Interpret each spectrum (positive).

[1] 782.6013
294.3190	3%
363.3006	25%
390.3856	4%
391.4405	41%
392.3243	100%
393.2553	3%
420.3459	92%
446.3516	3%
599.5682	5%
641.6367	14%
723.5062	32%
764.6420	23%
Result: The ion is C45H85NO7P+. A better scan would help confirm this. Much of the strong signal is not assigned to this ion. RT 3733 s.

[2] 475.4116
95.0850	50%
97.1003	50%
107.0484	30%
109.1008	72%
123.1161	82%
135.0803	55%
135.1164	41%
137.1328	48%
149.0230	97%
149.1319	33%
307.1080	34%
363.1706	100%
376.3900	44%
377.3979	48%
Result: Tentative composition C31H55O3+. A better scan would help confirm this. (p = 0.78). RT 3746 s.
Fragment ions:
149.1319 C11H17+
137.1328 C10H17+
135.1164 C10H15+
135.0803 C9H11O+
123.1161 C9H15+
109.1008 C8H13+
107.0484 C7H7O+
97.1003 C7H13+
95.0850 C7H11+

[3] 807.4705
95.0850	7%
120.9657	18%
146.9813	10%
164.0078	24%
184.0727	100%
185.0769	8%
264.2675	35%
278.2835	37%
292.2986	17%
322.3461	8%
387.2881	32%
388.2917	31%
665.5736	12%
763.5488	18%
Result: Small ions: 95.0850 C7H11+. No formula scored well. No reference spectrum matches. RT 3741 s.

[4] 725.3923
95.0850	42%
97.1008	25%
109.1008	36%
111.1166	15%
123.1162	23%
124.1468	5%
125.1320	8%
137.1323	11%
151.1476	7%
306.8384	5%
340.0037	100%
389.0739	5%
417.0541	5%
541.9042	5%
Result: Small ions: 151.1476 C11H19+, 137.1323 C10H17+, 125.1320 C9H17+, 123.1162 C9H15+, 111.1166 C8H15+, 109.1008 C8H13+, 97.1008 C7H13+, 95.0850 C7H11+. No formula scored well. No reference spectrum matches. RT 3750 s.

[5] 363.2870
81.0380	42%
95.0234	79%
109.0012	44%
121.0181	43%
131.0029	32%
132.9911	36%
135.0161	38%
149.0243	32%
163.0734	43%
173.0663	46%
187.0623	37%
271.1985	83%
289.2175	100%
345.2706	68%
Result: The ion is C23H39O3+. A better scan would help confirm this. Much of the strong signal is not assigned to this ion. RT 3746 s.

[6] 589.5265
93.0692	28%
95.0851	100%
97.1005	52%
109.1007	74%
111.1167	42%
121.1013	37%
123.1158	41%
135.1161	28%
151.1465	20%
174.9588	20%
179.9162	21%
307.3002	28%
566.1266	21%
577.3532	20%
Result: Small ions: 135.1161 C10H15+, 121.1013 C9H13+, 111.1167 C8H15+, 109.1007 C8H13+, 97.1005 C7H13+, 95.0851 C7H11+, 93.0692 C7H9+. Formula candidates: C37H69N2O3+, score 0.31. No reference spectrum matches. RT 3747 s.

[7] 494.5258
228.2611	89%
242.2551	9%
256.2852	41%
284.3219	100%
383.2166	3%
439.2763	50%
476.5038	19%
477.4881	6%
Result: Tentative composition C33H68NO+. A better scan would help confirm this. RT 3741 s.

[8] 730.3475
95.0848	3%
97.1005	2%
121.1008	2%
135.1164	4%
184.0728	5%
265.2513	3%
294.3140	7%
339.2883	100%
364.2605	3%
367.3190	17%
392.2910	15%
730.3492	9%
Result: Formula candidates: C49H48NO5+, score 0.12. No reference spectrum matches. RT 3750 s.

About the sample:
Source: Homo sapiens
Instrument: LTQ Orbitrap Velos
Study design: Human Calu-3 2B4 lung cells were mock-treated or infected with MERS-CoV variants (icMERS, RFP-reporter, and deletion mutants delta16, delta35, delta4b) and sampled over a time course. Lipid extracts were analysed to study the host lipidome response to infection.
Time: 24 hours
Material: Calu-3 2B4 cells
Treatment: MERS-CoV delta16 mutant infection
Method: lipidomics, positive mode
Data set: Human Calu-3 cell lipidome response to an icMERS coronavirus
